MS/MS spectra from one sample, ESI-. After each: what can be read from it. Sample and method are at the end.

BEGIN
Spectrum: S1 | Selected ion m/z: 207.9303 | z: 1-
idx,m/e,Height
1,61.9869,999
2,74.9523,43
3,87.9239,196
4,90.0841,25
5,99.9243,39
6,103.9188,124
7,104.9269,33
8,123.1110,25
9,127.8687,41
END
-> Likely inorganic or metal-containing ion. RT = 34 s CE 60.

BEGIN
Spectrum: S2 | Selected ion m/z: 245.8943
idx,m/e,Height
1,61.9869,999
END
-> Likely inorganic or metal-containing ion. This scan alone may not settle the call. RT = 34 s CE 60.

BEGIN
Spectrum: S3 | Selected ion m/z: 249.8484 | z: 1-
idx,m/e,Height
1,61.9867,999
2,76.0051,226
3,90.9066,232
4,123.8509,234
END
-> Likely inorganic or metal-containing ion. RT = 34 s CE 60.

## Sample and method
Source: Rattus norvegicus
MS platform: Thermo Q Exactive Orbitrap
Sample: material: feces; time: 2 weeks; treatment: Rhododendron molle extract; dose: 0.315 g/kg body weight; health: CCl4-induced liver fibrosis
Study: Bashaga Mongolian medicine anti-liver based on ' intestinal flora-tryptophan metabolism-liver axis ' Study on the mechanism of fiber action
